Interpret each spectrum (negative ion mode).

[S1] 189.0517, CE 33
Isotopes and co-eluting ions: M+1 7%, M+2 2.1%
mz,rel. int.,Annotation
73.0407,100,C2H5N2O- (loss of C4H4O4)
74.0247,52,C2H4NO2- (loss of C4H5NO3)
78.9590,10,
88.0406,38,C3H6NO2- (loss of C3H3NO3)
115.0039,24,C4H3O4- (loss of C2H6N2O)
145.0622,36,C5H9N2O3- (loss of CO2)
182.0691,12,
189.0531,90,precursor
Assignment: [M-H]- of C6H10N2O5; probably Glycyl-dl-aspartic acid, NCC(=O)NC(CC(=O)O)C(=O)O or a near isomer. Class: Carboxylic acids and derivatives. Retention time: 8.1 min.
Structure candidates for C6H10N2O5 [M-H]-, most likely first: Glycyl-dl-aspartic acid, NCC(=O)NC(CC(=O)O)C(=O)O: 0.74; other: 0.26

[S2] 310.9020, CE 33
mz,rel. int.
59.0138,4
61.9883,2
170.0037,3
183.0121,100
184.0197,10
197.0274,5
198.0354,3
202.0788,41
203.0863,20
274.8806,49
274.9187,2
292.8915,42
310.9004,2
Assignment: Precursor loses H2O to 292.8915, 2 H2O to 274.8806. No formula scored well. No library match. The spectrum may be mixed. Retention time: 12.6 min.

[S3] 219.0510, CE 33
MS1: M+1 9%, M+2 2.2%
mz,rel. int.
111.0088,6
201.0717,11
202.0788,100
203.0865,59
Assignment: Composition C8H11O7-; not identified further. A better scan would help confirm this. Some main peaks are unassigned, so the spectrum may be mixed. Retention time: 7.8 min.

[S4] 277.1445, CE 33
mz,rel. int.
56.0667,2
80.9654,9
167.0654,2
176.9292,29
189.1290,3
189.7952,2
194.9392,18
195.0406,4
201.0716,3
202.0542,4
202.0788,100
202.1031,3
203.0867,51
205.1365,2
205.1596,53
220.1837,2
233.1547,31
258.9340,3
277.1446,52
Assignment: Composition C16H21O4-; not identified further. The spectrum may be mixed. Retention time: 12.7 min.

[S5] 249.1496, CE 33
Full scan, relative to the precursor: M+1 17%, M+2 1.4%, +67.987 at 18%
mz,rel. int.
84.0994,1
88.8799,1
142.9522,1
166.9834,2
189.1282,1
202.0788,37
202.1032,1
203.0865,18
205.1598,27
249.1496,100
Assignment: C15H21O3-; most likely C15H22O3 as [M-H]-. No structure assigned. Retention time: 12.7 min.

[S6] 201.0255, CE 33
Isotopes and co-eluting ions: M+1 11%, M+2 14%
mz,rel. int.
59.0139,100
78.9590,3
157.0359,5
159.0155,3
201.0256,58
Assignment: Tentative formulas, best first: C5H13O4S2- 0.10. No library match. Retention time: 10.8 min.

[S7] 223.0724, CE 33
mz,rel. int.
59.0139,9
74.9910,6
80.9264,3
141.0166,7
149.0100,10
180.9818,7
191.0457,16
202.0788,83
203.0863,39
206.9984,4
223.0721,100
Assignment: Fragments with one fitting formula: 59.0139 C2H3O2-. No formula scored well. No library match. The spectrum may be mixed. Retention time: 12.4 min.

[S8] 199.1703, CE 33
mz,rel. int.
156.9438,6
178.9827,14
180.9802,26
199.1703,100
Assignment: Composition C12H23O2-; not identified further. The spectrum may be mixed. Retention time: 12.6 min.

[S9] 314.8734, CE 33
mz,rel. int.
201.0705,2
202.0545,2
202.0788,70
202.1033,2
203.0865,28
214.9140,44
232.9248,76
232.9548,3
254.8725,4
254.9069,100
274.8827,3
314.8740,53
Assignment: Reads as inorganic or metal-containing ion. The spectrum may be mixed. Retention time: 12.7 min.

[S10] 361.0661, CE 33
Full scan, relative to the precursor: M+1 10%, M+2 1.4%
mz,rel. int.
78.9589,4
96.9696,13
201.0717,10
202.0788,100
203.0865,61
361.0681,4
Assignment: Tentative formulas, best first: C17H14FN2O4S- 0.22. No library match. Retention time: 7.8 min.

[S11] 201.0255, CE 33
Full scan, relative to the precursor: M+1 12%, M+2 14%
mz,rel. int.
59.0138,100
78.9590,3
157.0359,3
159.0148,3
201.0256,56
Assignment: Tentative formulas, best first: C5H13O4S2- 0.12. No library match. Retention time: 8.7 min.

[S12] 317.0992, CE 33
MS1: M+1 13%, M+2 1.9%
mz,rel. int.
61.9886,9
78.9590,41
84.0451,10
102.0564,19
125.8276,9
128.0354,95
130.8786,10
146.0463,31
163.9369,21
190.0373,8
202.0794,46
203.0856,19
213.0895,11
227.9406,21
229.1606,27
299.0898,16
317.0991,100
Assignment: Tentative composition C12H17N2O8-. Retention time: 8.1 min.

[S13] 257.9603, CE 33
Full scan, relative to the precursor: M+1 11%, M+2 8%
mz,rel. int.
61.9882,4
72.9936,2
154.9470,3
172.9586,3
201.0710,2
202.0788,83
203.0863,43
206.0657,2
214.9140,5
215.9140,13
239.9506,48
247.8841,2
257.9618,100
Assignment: Precursor loses H2O to 239.9506, C3H6 to 215.9140. No formula scored well. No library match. Retention time: 12.7 min.

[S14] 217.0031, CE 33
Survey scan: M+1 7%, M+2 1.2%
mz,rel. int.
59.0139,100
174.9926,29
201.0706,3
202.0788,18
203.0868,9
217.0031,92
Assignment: Precursor loses C2H2O to 174.9926. Fragments with one fitting formula: 59.0139 C2H3O2-. Tentative formulas, best first: C4H11O6P2- 0.17. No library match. Retention time: 8.3 min.

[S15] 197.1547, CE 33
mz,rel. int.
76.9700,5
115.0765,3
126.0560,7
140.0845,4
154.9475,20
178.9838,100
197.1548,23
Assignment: Tentative composition C12H21O2-. Some main peaks are unassigned, so the spectrum may be mixed. The spectrum may be mixed. Retention time: 12.9 min.

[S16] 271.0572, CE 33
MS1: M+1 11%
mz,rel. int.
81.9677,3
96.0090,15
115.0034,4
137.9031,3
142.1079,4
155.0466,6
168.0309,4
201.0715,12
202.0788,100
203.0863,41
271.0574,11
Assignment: Fragments with one fitting formula: 155.0466 C6H7N2O3-, 96.0090 C4H2NO2-. No formula scored well. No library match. Retention time: 8.2 min.

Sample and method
Acquired on: Thermo Orbitrap Exploris 120
Sample metadata: run type: pooled QC; material: Colon; chromatography: HILIC; ACQUITY UPLC BEH Amide (150 x 2.1 mm, 1.7 μm)
Study: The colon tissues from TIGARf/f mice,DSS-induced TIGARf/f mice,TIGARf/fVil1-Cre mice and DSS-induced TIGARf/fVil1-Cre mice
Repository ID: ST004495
